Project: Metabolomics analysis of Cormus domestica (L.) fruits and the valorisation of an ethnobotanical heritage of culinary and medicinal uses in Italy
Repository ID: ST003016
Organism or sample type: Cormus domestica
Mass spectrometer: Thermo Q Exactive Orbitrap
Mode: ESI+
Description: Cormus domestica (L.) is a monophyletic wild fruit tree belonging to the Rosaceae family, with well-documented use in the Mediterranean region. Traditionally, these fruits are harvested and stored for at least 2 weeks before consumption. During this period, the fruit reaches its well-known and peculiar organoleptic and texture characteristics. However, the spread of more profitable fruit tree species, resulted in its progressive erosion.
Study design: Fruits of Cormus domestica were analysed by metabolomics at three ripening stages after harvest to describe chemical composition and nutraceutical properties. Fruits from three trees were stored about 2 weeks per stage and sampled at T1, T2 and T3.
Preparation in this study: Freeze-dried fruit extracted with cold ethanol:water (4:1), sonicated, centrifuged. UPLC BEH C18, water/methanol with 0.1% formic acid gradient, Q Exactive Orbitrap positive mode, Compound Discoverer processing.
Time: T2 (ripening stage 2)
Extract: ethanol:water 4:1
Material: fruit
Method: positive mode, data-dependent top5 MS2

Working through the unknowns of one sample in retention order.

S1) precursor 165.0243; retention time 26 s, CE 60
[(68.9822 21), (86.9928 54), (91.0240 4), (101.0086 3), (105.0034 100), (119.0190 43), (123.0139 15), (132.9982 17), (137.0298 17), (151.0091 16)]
Likely magnesium adduct ion: MgC3H9O6+.

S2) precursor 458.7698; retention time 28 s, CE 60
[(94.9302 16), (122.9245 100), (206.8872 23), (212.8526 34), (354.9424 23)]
Likely inorganic or metal-containing ion.

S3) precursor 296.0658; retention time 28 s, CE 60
[(56.0497 15) (C3H6N+), (57.0337 23) (C3H5O+), (68.0495 20) (C4H6N+), (69.0335 46) (C4H5O+), (70.0652 57) (C4H8N+), (71.0493 15) (C4H7O+), (71.0731 14), (72.0446 21) (C3H6NO+), (73.0284 26) (C3H5O2+), (80.0495 19) (C5H6N+), (81.0335 17) (C5H5O+), (82.0652 18) (C5H8N+), (83.0492 16) (C5H7O+), (84.0445 24) (C4H6NO+), (85.0285 49) (C4H5O2+), (86.0320 14), (86.0965 25) (C5H12N+), (96.0444 25) (C5H6NO+), (97.0284 50) (C5H5O2+), (98.0320 19), (98.0602 22) (C5H8NO+), (99.0441 14) (C5H7O2+), (104.1071 100) (C5H14NO+ choline), (110.0605 30) (C6H8NO+), (116.0707 49) (C5H10NO2+), (126.0553 14) (C6H8NO2+), (127.0393 24) (C6H7O3+), (128.0711 18) (C6H10NO2+), (140.0710 17) (C7H10NO2+), (186.0769 21), (198.0773 25), (216.0860 16), (236.9934 19) (C5H11KO6P+ from *CCOP(=O)([O-])OCC(O)CO), (242.1018 35), (260.1135 64), (278.1241 35)]
Likely Glycero-3-phosphocholine, C[N+](C)(C)CCOP(=O)([O-])OCC(O)CO (C8H20NO6P, [M+K]+). Likely class: Glycerophospholipids. This scan alone may not settle the call.
Possible structures for C8H20NO6P [M+K]+ (probability): Glycero-3-phosphocholine, C[N+](C)(C)CCOP(=O)([O-])OCC(O)CO, p=89%; not listed, p=11%

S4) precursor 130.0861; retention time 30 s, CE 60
[(56.0497 5) (C3H6N+ (loss of C3H6O2)), (70.0652 5) (C4H8N+ (loss of C2H4O2)), (84.0809 100) (C5H10N+ (loss of CH2O2)), (130.0864 17) (C6H12NO2+ precursor)]
Tentatively Pipecolic acid, O=C(O)C1CCCCN1 (C6H11NO2, [M+H]+). Likely class: Carboxylic acids and derivatives.
Possible structures for C6H11NO2 [M+H]+ (probability): Pipecolic acid, O=C(O)C1CCCCN1, p=61%; not listed, p=39%

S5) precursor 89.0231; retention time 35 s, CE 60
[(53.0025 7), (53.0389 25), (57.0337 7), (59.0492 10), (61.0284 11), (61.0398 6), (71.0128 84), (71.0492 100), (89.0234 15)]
C3H5O3+; most likely C3H4O3 as [M+H]+. No structure assigned. The spectrum may be mixed.

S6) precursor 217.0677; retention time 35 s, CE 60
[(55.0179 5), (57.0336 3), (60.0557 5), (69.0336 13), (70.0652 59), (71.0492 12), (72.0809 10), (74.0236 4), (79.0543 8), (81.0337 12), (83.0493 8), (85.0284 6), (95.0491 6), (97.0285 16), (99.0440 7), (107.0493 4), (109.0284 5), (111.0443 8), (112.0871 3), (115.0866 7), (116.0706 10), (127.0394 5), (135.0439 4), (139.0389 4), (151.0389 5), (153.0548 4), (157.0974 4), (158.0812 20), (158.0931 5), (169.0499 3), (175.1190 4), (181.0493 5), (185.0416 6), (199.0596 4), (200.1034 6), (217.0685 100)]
Low-mass fragments fit 107.0493 C7H7O+, 81.0337 C5H5O+, 79.0543 C6H7+, 74.0236 C2H4NO2+, 71.0492 C4H7O+, 70.0652 C4H8N+, 57.0336 C3H5O+, 55.0179 C3H3O+. Commonly read as 70.0652 (proline immonium), though other structures fit.

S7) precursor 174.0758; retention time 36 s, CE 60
[(55.0545 19) (C4H7+), (56.0497 5) (C3H6N+), (68.0496 7) (C4H6N+), (70.0652 9) (C4H8N+), (71.0730 5), (82.0652 98) (C5H8N+ (loss of C2H4O4)), (84.0445 8) (C4H6NO+ (loss of C3H6O3)), (86.0601 5) (C4H8NO+ (loss of C3H4O3)), (100.0756 4), (108.0809 5), (110.0965 11), (114.0551 31) (C5H8NO2+ (loss of C2H4O2)), (128.0707 100) (C6H10NO2+ (loss of CH2O2)), (128.1071 46), (156.0655 9) (C7H10NO3+ (loss of H2O)), (174.0762 28) (C7H12NO4+ precursor)]
C7H12NO4+; most likely C7H11NO4 as [M+H]+. No structure assigned.

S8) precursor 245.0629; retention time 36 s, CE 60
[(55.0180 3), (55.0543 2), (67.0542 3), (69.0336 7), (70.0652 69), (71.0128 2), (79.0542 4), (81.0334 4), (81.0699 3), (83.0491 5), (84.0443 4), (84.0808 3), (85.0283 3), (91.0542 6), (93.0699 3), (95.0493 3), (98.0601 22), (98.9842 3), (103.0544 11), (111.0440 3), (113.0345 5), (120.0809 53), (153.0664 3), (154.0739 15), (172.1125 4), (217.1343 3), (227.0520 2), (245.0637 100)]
Low-mass fragments fit 113.0345 C4H5N2O2+, 103.0544 C8H7+, 98.0601 C5H8NO+, 91.0542 C7H7+, 85.0283 C4H5O2+, 84.0443 C4H6NO+, 83.0491 C5H7O+, 81.0334 C5H5O+, 79.0542 C6H7+, 70.0652 C4H8N+, 69.0336 C4H5O+. Commonly read as 70.0652 (proline immonium), though other structures fit.
